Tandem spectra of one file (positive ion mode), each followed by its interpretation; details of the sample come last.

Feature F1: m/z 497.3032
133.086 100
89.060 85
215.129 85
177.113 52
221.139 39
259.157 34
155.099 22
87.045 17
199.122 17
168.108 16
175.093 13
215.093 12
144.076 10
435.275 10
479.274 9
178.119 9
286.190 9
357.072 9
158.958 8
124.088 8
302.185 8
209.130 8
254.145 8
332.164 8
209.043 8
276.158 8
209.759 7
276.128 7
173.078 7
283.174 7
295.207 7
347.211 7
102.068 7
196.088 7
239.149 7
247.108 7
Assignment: Low-mass fragments fit 133.086 C6H13O3+, 89.060 C4H9O2+. Often a marker: 133.086 (polyethylene glycol unit), 89.060 (polyethylene glycol unit); isomers are possible. No confident formula. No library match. RT 227 s.

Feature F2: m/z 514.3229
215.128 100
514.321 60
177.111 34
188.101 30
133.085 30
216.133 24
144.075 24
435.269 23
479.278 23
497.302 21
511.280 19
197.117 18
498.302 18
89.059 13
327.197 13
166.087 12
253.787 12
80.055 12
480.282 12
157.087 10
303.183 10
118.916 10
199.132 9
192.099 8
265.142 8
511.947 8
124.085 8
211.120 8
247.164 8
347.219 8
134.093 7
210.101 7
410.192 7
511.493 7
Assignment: Ion C23H48NO11+, likely [M+NH4]+ of C23H44O11; structure open. This scan alone may not settle the call. Confidence 0.85. RT 228 s.
Candidates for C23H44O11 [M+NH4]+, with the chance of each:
- O=C(O)CCCCCCCC(=O)OCCOCCOCCOCCOCCOCCOCCO (in silico), p=15%
- not listed, p=85%
Peak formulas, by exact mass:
- 89.059 C4H9O2+
- 133.085 C6H13O3+
- 177.111 C8H17O4+
- 197.117 C11H17O3+
- 199.132 C11H19O3+
- 215.128 C11H19O4+
- 265.142 C15H21O4+
- 514.321 precursor

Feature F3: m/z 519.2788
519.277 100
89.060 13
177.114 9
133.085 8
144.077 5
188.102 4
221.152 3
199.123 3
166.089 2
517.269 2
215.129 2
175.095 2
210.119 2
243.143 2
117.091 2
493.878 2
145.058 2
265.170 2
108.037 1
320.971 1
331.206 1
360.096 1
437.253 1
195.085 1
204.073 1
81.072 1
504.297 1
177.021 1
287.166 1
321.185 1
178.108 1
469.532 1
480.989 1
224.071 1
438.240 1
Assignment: Best ion formula, uncertain: C25H43O11+. This scan alone may not settle the call. RT 228 s.

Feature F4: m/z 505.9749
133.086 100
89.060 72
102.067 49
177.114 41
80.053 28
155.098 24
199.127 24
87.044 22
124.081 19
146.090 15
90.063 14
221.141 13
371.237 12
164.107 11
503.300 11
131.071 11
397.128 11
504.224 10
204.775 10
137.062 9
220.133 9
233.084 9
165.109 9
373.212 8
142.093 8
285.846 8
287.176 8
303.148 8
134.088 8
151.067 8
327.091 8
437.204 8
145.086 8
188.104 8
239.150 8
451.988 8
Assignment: Low-mass fragments fit 164.107 C10H14NO+, 145.086 C7H13O3+, 131.071 C6H11O3+, 89.060 C4H9O2+, 87.044 C4H7O2+. Often a marker: 89.060 (polyethylene glycol unit); isomers are possible. No confident formula. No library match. RT 229 s.

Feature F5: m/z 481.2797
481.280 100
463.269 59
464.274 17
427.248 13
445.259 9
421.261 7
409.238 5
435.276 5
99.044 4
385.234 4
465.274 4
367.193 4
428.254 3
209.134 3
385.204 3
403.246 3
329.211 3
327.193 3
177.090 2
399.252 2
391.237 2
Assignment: Ion C26H41O8+, likely [M+H]+ of C26H40O8; structure open. Confidence 0.79. RT 232 s.
Peak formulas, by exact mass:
- 99.044 C5H7O2+
- 177.090 C11H13O2+
- 329.211 C21H29O3+
- 399.252 C25H35O4+ (loss of CH6O4)
- 403.246 C24H35O5+ (loss of C2H6O3)
- 409.238 C26H33O4+ (loss of H8O4)
- 427.248 C26H35O5+ (loss of 3 H2O)
- 435.276 C25H39O6+ (loss of CH2O2)
- 445.259 C26H37O6+ (loss of 2 H2O)
- 463.269 C26H39O7+ (loss of H2O)
- 481.280 precursor

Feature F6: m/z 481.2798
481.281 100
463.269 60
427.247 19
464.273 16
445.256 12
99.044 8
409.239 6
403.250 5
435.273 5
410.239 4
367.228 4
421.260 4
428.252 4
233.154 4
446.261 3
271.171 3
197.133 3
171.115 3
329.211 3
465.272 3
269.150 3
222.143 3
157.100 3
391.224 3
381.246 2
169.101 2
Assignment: Ion C26H41O8+, likely [M+H]+ of C26H40O8; structure open. Confidence 0.79. RT 233 s.
Peak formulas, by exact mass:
- 99.044 C5H7O2+
- 157.100 C12H13+
- 169.101 C13H13+
- 171.115 C13H15+
- 197.133 C15H17+
- 233.154 C15H21O2+
- 329.211 C21H29O3+
- 367.228 C24H31O3+
- 381.246 C18H37O8+
- 391.224 C26H31O3+ (loss of H10O5)
- 403.250 C24H35O5+ (loss of C2H6O3)
- 421.260 C24H37O6+ (loss of C2H4O2)
- 427.247 C26H35O5+ (loss of 3 H2O)
- 435.273 C25H39O6+ (loss of CH2O2)
- 445.256 C26H37O6+ (loss of 2 H2O)
- 463.269 C26H39O7+ (loss of H2O)
- 481.281 precursor

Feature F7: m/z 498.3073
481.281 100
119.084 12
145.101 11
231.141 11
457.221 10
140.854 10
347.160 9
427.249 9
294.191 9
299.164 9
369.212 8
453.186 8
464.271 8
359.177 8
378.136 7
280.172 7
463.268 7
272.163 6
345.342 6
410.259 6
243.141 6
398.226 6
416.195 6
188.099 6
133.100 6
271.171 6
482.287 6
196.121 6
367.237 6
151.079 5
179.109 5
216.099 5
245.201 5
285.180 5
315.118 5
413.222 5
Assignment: Best ion formula, uncertain: C26H44NO8+. This scan alone may not settle the call. Confidence 0.79. RT 233 s.
Peak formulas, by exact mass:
- 119.084 C9H11+
- 145.101 C11H13+
- 272.163 C17H22NO2+
- 294.191 C13H28NO6+
- 427.249 C26H35O5+ (loss of H9NO3)
- 463.268 C26H39O7+ (loss of H2O + NH3)
- 481.281 C26H41O8+ (loss of NH3)

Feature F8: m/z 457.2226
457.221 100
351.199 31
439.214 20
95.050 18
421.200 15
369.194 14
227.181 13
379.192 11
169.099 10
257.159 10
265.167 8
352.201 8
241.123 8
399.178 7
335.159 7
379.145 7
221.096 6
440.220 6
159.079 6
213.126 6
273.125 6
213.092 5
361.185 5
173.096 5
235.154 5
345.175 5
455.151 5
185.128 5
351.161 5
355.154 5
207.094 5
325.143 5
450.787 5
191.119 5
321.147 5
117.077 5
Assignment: Best ion formula, uncertain: C26H33O7+. RT 233 s.

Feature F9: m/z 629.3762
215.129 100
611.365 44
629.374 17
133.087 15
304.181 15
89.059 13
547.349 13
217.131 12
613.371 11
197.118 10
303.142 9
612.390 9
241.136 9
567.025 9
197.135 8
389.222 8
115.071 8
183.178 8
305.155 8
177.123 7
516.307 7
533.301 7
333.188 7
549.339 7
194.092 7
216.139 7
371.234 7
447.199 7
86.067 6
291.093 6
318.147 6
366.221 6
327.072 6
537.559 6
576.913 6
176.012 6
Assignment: Best ion formula, uncertain: C29H57O14+. This scan alone may not settle the call. RT 235 s.

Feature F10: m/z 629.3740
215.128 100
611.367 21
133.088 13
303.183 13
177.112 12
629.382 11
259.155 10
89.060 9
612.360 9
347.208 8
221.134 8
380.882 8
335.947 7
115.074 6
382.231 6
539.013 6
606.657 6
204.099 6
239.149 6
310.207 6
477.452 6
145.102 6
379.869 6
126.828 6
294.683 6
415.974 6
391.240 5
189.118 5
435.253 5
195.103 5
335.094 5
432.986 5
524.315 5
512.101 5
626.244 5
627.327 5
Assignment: Best ion formula, uncertain: C29H57O14+. Confidence 0.65. RT 236 s.
Candidates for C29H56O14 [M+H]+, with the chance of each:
- C#CCOCCOCCOCCOCCOCCOCCOCCOCCOCCOCCOCCOCCOCCO, p=38%
- CCCC(=O)OCCOCCOCCOCCOCCOCCOCCOCCOCCOCCOCCC(=O)OCC, p=3%
- CC(C)=CC(=O)OCCOCCOCCOCCOCCOCCOCCOCCOCCOCCOCCOCCO, p=3%
- not listed, p=56%
Peak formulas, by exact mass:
- 89.060 C4H9O2+
- 145.102 C11H13+
- 177.112 C8H17O4+
- 215.128 C11H19O4+
- 239.149 C10H23O6+
- 259.155 C13H23O5+

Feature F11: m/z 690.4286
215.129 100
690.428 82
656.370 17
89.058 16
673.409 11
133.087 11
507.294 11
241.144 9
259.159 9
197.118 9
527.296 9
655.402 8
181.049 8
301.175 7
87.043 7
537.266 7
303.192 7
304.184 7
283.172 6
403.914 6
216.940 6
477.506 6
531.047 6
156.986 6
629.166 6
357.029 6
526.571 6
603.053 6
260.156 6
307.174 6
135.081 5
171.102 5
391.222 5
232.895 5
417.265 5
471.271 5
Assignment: Ion C31H64NO15+, likely [M+NH4]+ of C31H60O15; structure open. This scan alone may not settle the call. Confidence 0.82. RT 239 s.
Candidates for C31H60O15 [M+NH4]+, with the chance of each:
- O=C(O)CCCCCCCC(=O)OCCOCCOCCOCCOCCOCCOCCOCCOCCOCCOCCO (in silico), p=16%
- not listed, p=84%
Peak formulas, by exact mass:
- 135.081 C9H11O+
- 171.102 C9H15O3+
- 181.049 C9H9O4+
- 215.129 C11H19O4+
- 241.144 C13H21O4+
- 307.174 C14H27O7+
- 690.428 precursor

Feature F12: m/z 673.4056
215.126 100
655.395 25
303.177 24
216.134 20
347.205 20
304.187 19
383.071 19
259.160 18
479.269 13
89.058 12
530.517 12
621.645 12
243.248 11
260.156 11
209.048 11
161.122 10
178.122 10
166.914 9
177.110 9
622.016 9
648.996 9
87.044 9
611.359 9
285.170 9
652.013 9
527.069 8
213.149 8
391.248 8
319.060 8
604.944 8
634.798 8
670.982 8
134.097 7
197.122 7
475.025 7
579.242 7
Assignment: Precursor loses H2O to 655.395. Low-mass fragments fit 134.097 C9H12N+, 87.044 C4H7O2+. No confident formula. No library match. RT 239 s.

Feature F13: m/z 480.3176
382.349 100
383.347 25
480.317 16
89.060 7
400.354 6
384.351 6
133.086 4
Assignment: Best ion formula, uncertain: C27H46NO4S+. This scan alone may not settle the call. RT 239 s.

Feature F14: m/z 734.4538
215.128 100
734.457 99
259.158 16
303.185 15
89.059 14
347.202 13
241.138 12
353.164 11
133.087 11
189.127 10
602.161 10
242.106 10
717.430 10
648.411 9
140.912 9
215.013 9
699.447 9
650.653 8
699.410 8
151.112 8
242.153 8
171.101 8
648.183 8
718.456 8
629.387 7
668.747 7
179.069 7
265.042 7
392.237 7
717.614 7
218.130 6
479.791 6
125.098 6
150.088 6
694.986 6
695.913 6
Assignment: Low-mass fragments fit 151.112 C10H15O+, 89.059 C4H9O2+. No confident formula. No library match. RT 240 s.

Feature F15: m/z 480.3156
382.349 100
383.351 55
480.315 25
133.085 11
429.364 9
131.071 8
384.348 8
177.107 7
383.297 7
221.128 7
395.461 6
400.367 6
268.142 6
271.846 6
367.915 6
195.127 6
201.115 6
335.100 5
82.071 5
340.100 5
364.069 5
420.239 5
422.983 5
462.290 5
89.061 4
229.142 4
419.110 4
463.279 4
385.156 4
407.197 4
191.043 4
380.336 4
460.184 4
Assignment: Best ion formula, uncertain: C27H46NO4S+. This scan alone may not settle the call. RT 241 s.

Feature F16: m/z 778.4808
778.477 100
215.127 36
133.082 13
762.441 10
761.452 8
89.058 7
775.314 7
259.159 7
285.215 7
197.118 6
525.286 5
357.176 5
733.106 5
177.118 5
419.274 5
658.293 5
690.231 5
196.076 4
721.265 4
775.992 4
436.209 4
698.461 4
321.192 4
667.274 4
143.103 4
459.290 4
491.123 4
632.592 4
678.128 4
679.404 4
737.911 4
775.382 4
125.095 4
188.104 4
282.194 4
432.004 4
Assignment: Ion formula C35H72NO17+; adduct and structure open. This scan alone may not settle the call. RT 242 s.

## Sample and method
Sample origin: Homo sapiens
Mass spectrometer: maXis
Preparation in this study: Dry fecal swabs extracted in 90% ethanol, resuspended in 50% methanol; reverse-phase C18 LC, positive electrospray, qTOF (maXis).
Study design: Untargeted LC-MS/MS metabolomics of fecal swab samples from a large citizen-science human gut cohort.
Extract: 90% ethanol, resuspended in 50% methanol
Material: feces
Clinical group: healthy
Data set: AmericanGut3K dataset
